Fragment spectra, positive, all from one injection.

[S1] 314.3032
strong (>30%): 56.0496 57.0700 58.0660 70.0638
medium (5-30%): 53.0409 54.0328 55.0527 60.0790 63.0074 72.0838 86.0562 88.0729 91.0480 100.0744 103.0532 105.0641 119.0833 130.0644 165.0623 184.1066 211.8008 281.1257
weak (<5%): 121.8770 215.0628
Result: Ion C19H40NO2+, likely [M+H]+ of C19H39NO2; structure open. RT 150 s.
Peaks: 100.0744 C5H10NO+; 70.0638 C4H8N+; 60.0790 C3H10N+; 58.0660 C3H8N+; 57.0700 C4H9+; 56.0496 C3H6N+; 55.0527 C4H7+; 54.0328 C3H4N+

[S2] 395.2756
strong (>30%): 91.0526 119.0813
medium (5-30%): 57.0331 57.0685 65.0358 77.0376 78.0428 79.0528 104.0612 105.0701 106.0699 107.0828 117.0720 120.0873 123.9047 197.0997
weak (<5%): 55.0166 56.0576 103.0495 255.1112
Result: Best ion formula, uncertain: C23H39O5+. This scan alone may not settle the call. RT 151 s.
Chance of each structure for C23H38O5 [M+H]+: 0.26 Gemeprost, CCCCC(C)(C)C(O)C=CC1C(O)CC(=O)C1CCCCC=CC(=O)OC; 0.74 none of these
Peaks: 105.0701 C8H9+; 91.0526 C7H7+; 79.0528 C6H7+; 77.0376 C6H5+; 57.0685 C4H9+; 57.0331 C3H5O+

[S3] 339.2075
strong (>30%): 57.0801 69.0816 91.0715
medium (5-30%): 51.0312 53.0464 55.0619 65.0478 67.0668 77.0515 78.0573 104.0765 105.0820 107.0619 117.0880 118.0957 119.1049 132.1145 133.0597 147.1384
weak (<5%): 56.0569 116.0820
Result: Best ion formula, uncertain: C21H27N2O2+. This scan alone may not settle the call. Some main peaks are unassigned, so the spectrum may be mixed. RT 156 s.

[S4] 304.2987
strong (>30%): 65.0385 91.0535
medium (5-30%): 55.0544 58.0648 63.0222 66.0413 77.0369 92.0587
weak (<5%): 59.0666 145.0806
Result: Likely Benzododecinium, CCCCCCCCCCCC[N+](C)(C)Cc1ccccc1 or a close isomer (C21H38N, [M]+). Likely class: Benzene and substituted derivatives. RT 157 s.
Chance of each structure for C21H38N [M]+: 0.89 Benzododecinium, CCCCCCCCCCCC[N+](C)(C)Cc1ccccc1; 0.11 none of these
Peaks: 91.0535 C7H7+; 77.0369 C6H5+; 65.0385 C5H5+; 63.0222 C5H3+; 58.0648 C3H8N+; 55.0544 C4H7+

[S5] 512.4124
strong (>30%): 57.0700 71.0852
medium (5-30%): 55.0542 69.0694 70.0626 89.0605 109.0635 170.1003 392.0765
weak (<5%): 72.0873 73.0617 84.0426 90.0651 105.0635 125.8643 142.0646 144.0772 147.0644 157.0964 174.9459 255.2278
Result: Ion C26H58NO8+, likely [M+NH4]+ of C26H54O8; structure open. RT 158 s.
Chance of each structure for C26H54O8 [M+NH4]+: 0.53 Dodecylheptaglycol, CCCCCCCCCCCCOCCOCCOCCOCCOCCOCCOCCO; 0.47 none of these
Peaks: 109.0635 C7H9O+; 89.0605 C4H9O2+; 71.0852 C5H11+; 69.0694 C5H9+; 57.0700 C4H9+; 55.0542 C4H7+

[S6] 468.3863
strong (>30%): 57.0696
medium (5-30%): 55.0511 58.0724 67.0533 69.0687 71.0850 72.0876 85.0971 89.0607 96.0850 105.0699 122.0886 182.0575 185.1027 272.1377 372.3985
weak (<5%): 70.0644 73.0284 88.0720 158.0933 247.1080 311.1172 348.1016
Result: Tentatively Hexaethylene glycol monododecyl ether, CCCCCCCCCCCCOCCOCCOCCOCCOCCOCCO or a related isomer (C24H50O7, [M+NH4]+). RT 159 s.
Chance of each structure for C24H50O7 [M+NH4]+: 0.51 Hexaethylene glycol monododecyl ether, CCCCCCCCCCCCOCCOCCOCCOCCOCCOCCO; 0.49 none of these
Peaks: 105.0699 C8H9+; 71.0850 C5H11+; 69.0687 C5H9+; 67.0533 C5H7+; 57.0696 C4H9+

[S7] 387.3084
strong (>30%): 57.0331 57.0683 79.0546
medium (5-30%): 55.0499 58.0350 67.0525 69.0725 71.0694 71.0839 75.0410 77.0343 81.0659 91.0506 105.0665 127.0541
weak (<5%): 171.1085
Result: Best ion formula, uncertain: C22H43O5+. RT 161 s.
Peaks: 127.0541 C10H7+; 79.0546 C6H7+; 71.0839 C5H11+; 67.0525 C5H7+; 57.0683 C4H9+; 57.0331 C3H5O+

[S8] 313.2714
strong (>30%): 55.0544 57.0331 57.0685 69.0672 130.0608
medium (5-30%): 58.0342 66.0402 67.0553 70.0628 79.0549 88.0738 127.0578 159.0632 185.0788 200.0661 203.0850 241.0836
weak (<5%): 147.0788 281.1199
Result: Ion C19H37O3+, likely [M+H]+ of C19H36O3; structure open. This scan alone may not settle the call. RT 168 s.
Peaks: 79.0549 C6H7+; 67.0553 C5H7+; 57.0685 C4H9+; 57.0331 C3H5O+; 55.0544 C4H7+

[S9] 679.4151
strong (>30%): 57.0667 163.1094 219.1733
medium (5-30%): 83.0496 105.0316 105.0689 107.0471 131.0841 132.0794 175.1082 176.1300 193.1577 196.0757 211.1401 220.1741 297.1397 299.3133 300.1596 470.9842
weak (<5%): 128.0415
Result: [M+Na]+ of C39H60O8; best candidate, uncertain: CC(C)(C)c1cc(CCC(=O)OCC(CO)(CO)COC(=O)CCc2cc(C(C)(C)C)c(O)c(C(C)(C)C)c2)cc(C(C)(C)C)c1O. Likely class: Benzene and substituted derivatives. Another ion of the same compound would help confirm this. RT 170 s.
Peaks: 193.1577 C13H21O+; 175.1082 C10H16NaO+; 163.1094 C9H16NaO+; 107.0471 C5H8NaO+; 105.0689 C8H9+; 83.0496 C5H7O+

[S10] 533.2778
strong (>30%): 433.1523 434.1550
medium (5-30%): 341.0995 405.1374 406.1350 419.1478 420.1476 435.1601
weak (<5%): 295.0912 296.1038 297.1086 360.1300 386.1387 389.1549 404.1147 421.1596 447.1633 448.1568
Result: [M+H]+ of C35H36N2O3; best candidate, uncertain: 2-Anilino-3-methyl-6-(dibutylamino)fluoran, CCCCN(CCCC)c1ccc2c(c1)Oc1cc(C)c(Nc3ccccc3)cc1C21OC(=O)c2ccccc21. RT 172 s.
Chance of each structure for C35H36N2O3 [M+H]+: 0.59 2-Anilino-3-methyl-6-(dibutylamino)fluoran, CCCCN(CCCC)c1ccc2c(c1)Oc1cc(C)c(Nc3ccccc3)cc1C21OC(=O)c2ccccc21; 0.41 none of these
Peaks: 433.1523 C28H21N2O3+ (C7H16 lost)

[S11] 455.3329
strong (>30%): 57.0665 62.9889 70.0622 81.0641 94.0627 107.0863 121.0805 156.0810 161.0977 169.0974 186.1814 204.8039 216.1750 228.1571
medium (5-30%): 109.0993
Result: Fragments with one fitting formula: 156.0810 C11H10N+, 107.0863 C8H11+. RT 173 s.

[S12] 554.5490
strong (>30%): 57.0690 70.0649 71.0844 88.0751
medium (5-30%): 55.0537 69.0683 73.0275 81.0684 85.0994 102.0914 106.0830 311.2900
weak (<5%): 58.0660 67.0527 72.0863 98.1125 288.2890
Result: Best ion formula, uncertain: C35H72NO3+. RT 178 s.
Peaks: 85.0994 C6H13+; 81.0684 C6H9+; 73.0275 C3H5O2+; 71.0844 C5H11+; 69.0683 C5H9+; 67.0527 C5H7+; 57.0690 C4H9+; 55.0537 C4H7+

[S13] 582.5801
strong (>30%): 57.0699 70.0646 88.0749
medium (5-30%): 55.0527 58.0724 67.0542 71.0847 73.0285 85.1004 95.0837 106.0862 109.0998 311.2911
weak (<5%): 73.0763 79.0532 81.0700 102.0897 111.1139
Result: Candidate ion formulas, none certain: C37H76NO3+ 0.77. The first would be C37H75NO3 as [M+H]+. Assuming C37H76NO3+: main product ions: 311.2911 C20H39O2+, 109.0998 C8H13+, 106.0862 C4H12NO2+, 102.0897 C5H12NO+, 95.0837 C7H11+, 88.0749 C4H10NO+, 85.1004 C6H13+, 81.0700 C6H9+, 73.0285 C3H5O2+, 71.0847 C5H11+, 70.0646 C4H8N+, 67.0542 C5H7+, 57.0699 C4H9+, 55.0527 C4H7+. RT 186 s.

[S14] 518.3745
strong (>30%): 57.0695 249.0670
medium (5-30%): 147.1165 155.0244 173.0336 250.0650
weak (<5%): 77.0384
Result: Ion C31H53NO3P+, likely [M+NH4]+ of C31H49O3P; structure open. Likely class: Benzene and substituted derivatives. RT 189 s.
Peaks: 147.1165 C11H15+; 57.0695 C4H9+

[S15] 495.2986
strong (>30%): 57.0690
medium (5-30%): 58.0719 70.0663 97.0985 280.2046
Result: Fragments with one fitting formula: 70.0663 C4H8N+, 57.0690 C4H9+. RT 190 s.

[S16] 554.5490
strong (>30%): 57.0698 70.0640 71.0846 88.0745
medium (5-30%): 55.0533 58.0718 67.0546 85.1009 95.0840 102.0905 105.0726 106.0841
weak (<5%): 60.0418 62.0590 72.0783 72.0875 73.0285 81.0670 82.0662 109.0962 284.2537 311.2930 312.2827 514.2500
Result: Best ion formula, uncertain: C35H72NO3+. RT 199 s.
Peaks: 311.2930 C20H39O2+; 95.0840 C7H11+; 85.1009 C6H13+; 71.0846 C5H11+; 67.0546 C5H7+; 57.0698 C4H9+; 55.0533 C4H7+

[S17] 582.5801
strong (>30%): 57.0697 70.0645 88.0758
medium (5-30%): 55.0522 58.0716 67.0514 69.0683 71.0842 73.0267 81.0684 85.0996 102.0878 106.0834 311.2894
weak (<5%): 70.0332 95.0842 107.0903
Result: Candidate ion formulas, none certain: C37H76NO3+ 0.77. The first would be C37H75NO3 as [M+H]+. Assuming C37H76NO3+: main product ions: 88.0758 C4H10NO+, 85.0996 C6H13+, 81.0684 C6H9+, 73.0267 C3H5O2+, 71.0842 C5H11+, 70.0645 C4H8N+, 69.0683 C5H9+, 57.0697 C4H9+. RT 207 s.

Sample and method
Organism or sample type: Antarctic bacteria
MS platform: Agilent QTOF
This injection: medium: ES; treatment: lipopolysaccharide (LPS)
Study: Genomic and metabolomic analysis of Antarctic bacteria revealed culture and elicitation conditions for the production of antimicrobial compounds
